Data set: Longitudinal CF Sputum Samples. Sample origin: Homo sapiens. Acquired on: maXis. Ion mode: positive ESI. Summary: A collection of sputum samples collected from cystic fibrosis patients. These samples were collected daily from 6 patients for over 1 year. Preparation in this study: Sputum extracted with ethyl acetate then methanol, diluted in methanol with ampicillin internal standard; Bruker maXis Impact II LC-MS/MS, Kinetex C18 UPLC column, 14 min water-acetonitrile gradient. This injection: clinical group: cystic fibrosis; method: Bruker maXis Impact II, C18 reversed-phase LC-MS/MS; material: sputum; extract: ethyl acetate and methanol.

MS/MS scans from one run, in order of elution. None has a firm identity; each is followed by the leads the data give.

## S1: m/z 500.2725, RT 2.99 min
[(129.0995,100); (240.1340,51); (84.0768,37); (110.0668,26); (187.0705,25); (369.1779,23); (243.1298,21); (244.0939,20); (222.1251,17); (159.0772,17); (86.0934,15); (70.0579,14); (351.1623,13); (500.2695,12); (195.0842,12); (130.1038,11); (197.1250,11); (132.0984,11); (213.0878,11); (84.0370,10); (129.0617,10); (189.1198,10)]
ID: Best ion formula, uncertain: C22H38N5O8+. This scan alone may not settle the call.

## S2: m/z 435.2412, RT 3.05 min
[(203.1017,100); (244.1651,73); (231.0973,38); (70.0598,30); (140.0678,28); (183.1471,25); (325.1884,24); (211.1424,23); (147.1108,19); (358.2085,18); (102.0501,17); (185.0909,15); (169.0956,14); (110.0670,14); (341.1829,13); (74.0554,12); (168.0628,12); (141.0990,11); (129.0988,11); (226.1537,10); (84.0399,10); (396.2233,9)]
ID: Probably not a sample metabolite as such: magnesium adduct ion, MgC15H38N3O8Na+. Estimated probability 0.59.

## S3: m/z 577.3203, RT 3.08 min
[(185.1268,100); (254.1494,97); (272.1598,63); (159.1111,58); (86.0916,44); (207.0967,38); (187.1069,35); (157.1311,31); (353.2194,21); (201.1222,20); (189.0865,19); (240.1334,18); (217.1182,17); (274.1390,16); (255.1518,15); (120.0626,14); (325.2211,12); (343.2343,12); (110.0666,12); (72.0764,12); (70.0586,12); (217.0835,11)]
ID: Likely formula C24H44N6O10 ([M+H]+, ion C24H45N6O10+). Likely class: Polypeptides. Estimated probability 0.87.
Fragment ions: 187.1069 = C8H15N2O3+ | 189.0865 = C7H13N2O4+ | 207.0967 = C7H15N2O5+ | 217.0835 = C9H9N6O+ | 217.1182 = C9H17N2O4+ | 240.1334 = C11H18N3O3+ | 254.1494 = C12H20N3O3+ | 272.1598 = C12H22N3O4+ | 274.1390 = C11H20N3O5+ | 343.2343 = C16H31N4O4+ | 353.2194 = C17H29N4O4+

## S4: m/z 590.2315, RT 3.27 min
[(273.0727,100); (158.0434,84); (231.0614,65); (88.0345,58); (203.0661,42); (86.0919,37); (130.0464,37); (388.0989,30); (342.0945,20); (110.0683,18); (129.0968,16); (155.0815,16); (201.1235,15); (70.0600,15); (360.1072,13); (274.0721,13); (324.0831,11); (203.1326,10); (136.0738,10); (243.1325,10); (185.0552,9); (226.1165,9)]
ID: Likely formula C23H35N5O13 ([M+H]+, ion C23H36N5O13+). This scan alone may not settle the call. Estimated probability 0.83.
Ranked candidates for C23H35N5O13 [M+H]+: CCC(C)C(NC(=O)C(CC(=O)O)NC(=O)C(CC(=O)O)NC(=O)C(CC(=O)O)NC(C)=O)C(=O)NC(C)C(=O)O (in silico) (0.15) | not listed (0.85)
Fragment ions: 155.0815 = C7H11N2O2+ | 158.0434 = C4H6N4O3+• | 185.0552 = C7H9N2O4+ | 201.1235 = C9H17N2O3+ | 203.0661 = C7H11N2O5+ | 231.0614 = C8H11N2O6+ | 273.0727 = C10H13N2O7+ | 324.0831 = C13H14N3O7+ | 360.1072 = C15H20O10+• | 388.0989 = C14H18N3O10+

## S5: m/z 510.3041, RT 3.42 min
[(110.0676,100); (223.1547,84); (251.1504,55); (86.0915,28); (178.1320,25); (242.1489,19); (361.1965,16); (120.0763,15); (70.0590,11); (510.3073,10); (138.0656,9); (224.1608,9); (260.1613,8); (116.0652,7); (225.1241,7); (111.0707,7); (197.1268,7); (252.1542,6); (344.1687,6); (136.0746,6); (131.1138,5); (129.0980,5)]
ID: Likely formula C23H39N7O6 ([M+H]+, ion C23H40N7O6+). Estimated probability 0.85.
Fragment ions: 138.0656 = C6H8N3O+ | 225.1241 = C11H17N2O3+ | 251.1504 = C12H19N4O2+ | 344.1687 = C12H22N7O5+ | 361.1965 = C17H25N6O3+ | 510.3073 = precursor

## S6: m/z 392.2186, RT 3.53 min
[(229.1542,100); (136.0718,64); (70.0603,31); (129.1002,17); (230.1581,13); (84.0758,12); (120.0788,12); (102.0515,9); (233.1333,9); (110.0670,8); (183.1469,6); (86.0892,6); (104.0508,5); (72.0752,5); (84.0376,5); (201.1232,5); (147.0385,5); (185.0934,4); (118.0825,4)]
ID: Tentatively Tyr-Pro-Ile, CCC(C)C(NC(=O)C1CCCN1C(=O)C(N)Cc1ccc(O)cc1)C(=O)O or a related isomer (C20H29N3O5, [M+H]+). Estimated probability 0.52.
Ranked candidates for C20H29N3O5 [M+H]+: Tyr-Pro-Ile, CCC(C)C(NC(=O)C1CCCN1C(=O)C(N)Cc1ccc(O)cc1)C(=O)O (0.10) | Tyr-Pro-Leu, CC(C)CC(NC(=O)C1CCCN1C(=O)C(N)Cc1ccc(O)cc1)C(=O)O (0.09) | not listed (0.81)
Fragment ions: 136.0718 = C3H10N3O3+ | 201.1232 = C9H17N2O3+ | 229.1542 = C11H21N2O3+ | 233.1333 = C18H17+

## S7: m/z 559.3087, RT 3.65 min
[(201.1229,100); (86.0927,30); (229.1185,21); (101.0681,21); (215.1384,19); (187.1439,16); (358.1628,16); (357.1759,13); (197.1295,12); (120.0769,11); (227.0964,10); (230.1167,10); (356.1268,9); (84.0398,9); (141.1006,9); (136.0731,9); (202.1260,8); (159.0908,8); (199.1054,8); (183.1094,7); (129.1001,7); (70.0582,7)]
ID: Best ion formula, uncertain: C24H43N6O9+. Estimated probability 0.75.
Fragment ions: 159.0908 = C10H11N2+ | 183.1094 = C4H15N4O4+ | 187.1439 = C9H19N2O2+ | 197.1295 = C10H17N2O2+ | 201.1229 = C9H17N2O3+ | 215.1384 = C10H19N2O3+ | 230.1167 = C14H16NO2+ | 357.1759 = C15H25N4O6+

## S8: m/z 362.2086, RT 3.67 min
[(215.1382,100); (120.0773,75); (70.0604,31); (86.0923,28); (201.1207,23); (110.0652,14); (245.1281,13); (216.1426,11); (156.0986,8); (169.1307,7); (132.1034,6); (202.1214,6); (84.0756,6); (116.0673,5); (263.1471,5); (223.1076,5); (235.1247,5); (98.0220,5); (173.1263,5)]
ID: Tentatively Phe-Pro-Val, CC(C)C(NC(=O)C1CCCN1C(=O)C(N)Cc1ccccc1)C(=O)O or a related isomer (C19H27N3O4, [M+H]+). Estimated probability 0.60.
Ranked candidates for C19H27N3O4 [M+H]+: Phe-Pro-Val, CC(C)C(NC(=O)C1CCCN1C(=O)C(N)Cc1ccccc1)C(=O)O (0.60) | not listed (0.40)
Fragment ions: 215.1382 = C10H19N2O3+ | 223.1076 = C11H15N2O3+ | 245.1281 = C14H17N2O2+

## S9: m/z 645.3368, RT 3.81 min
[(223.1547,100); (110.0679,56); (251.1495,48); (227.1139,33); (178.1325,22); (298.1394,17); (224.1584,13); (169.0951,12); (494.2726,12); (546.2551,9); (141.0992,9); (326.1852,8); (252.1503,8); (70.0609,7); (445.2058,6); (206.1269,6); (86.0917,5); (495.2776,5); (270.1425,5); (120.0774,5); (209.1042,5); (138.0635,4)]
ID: Best ion formula, uncertain: C30H45N8O8+. Estimated probability 0.52.
Fragment ions: 209.1042 = C9H13N4O2+ | 227.1139 = C9H15N4O3+ | 326.1852 = C19H24N3O2+ | 546.2551 = C26H36N5O8+ (C4H9N3 lost)

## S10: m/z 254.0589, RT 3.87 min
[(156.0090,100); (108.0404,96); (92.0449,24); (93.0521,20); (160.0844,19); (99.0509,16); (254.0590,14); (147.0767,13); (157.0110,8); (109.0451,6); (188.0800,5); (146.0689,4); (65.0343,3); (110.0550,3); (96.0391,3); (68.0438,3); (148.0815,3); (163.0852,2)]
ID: Best ion formula, uncertain: C10H12N3O3S+. This scan alone may not settle the call.

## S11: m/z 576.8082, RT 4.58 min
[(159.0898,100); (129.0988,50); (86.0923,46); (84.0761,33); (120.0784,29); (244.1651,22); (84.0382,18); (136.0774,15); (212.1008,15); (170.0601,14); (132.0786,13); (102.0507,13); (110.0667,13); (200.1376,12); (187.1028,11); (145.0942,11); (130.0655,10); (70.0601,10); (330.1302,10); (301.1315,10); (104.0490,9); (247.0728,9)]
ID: Low-mass fragments fit 130.0655 C9H8N+, 104.0490 C7H6N+.

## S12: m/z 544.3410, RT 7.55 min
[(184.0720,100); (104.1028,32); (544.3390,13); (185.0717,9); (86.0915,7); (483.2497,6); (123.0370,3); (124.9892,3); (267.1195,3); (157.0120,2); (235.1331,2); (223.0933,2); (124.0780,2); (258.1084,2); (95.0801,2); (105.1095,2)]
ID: Ion formula C28H51NO7P+; adduct and structure open. This scan alone may not settle the call. Estimated probability 0.98.
Fragment ions: 184.0720 = C9H12O4+• | 544.3390 = precursor

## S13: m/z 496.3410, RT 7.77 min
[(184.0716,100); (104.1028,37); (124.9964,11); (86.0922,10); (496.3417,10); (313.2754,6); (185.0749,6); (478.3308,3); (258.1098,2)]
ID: Best ion formula, uncertain: C24H51NO7P+. This scan alone may not settle the call.

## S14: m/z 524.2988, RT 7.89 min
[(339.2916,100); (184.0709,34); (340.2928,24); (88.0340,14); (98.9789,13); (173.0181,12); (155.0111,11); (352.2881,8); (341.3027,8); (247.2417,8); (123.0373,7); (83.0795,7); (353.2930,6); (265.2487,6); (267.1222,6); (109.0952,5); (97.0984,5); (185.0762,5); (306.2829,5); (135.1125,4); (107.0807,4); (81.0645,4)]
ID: Best ion formula, uncertain: C24H47NO9P+. This scan alone may not settle the call.

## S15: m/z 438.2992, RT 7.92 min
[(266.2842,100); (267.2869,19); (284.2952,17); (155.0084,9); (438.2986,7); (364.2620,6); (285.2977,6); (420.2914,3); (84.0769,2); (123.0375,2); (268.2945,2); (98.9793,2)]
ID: A weak lead: LPE O-16:1, C21H44NO6P, [M+H]+. This ion alone may not settle the call. Estimated probability 0.63.
Fragment ions: 266.2842 = C18H36N+ | 284.2952 = C18H38NO+ | 364.2620 = C18H39NO4P+ (C3H6O2 lost) | 438.2986 = precursor

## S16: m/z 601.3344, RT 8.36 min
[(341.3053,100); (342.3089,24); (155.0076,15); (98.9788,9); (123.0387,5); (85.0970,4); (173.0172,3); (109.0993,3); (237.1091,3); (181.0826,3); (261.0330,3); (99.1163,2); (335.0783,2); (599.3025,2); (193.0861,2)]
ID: A weak lead: LPI 18:0, C27H53O12P, [M+H]+. This ion alone may not settle the call. Estimated probability 0.58.
Fragment ions: 341.3053 = C21H41O3+

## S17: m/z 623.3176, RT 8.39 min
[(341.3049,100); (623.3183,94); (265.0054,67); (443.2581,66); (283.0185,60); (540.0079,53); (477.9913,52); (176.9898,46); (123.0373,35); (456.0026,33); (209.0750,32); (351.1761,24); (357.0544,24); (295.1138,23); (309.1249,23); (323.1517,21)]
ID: A weak lead: LPI 18:0, C27H53O12P, [M+Na]+.

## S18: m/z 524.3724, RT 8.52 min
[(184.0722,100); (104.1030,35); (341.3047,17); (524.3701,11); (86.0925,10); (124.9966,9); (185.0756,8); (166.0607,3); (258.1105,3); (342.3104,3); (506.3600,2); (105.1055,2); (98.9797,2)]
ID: Ion formula C26H55NO7P+; adduct and structure open. Likely class: Glycerophospholipids. This scan alone may not settle the call. Estimated probability 0.98.
Fragment ions: 184.0722 = C9H12O4+• | 341.3047 = C21H41O3+ | 524.3701 = precursor

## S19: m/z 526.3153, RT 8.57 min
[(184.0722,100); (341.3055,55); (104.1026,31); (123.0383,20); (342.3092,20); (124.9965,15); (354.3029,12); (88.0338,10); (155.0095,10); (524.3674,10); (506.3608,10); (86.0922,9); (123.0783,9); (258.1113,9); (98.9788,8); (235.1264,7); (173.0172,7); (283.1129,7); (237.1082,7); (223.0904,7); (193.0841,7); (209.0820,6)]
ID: Ion formula C24H49NO9P+; adduct and structure open. Likely class: Glycerophospholipids. This scan alone may not settle the call. Estimated probability 0.91.
Fragment ions: 155.0095 = C3H8O5P+ | 184.0722 = C9H12O4+• | 209.0820 = C11H13O4+ | 341.3055 = C21H41O3+

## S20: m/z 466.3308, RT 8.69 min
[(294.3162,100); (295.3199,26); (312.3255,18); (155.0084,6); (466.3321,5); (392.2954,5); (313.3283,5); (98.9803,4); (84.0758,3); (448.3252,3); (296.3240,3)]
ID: A weak lead: LPE O-18:1, C23H48NO6P, [M+H]+. This ion alone may not settle the call. Estimated probability 0.59.
Fragment ions: 294.3162 = C20H40N+ | 312.3255 = C20H42NO+ | 466.3321 = precursor

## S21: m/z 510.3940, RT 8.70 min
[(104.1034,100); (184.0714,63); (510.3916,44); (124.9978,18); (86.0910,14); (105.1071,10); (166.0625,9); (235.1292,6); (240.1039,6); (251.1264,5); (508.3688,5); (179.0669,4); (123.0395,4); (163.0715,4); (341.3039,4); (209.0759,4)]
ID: Ion formula C26H57NO6P+; adduct and structure open. This scan alone may not settle the call. Some main peaks are unassigned, so the spectrum may be mixed.

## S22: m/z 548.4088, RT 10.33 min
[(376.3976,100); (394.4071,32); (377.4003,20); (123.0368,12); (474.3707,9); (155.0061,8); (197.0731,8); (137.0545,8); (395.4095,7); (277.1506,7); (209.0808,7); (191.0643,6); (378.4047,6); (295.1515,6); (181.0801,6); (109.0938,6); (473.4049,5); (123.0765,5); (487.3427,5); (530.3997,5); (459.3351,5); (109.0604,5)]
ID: Best ion formula, uncertain: C29H59NO6P+. This scan alone may not settle the call.
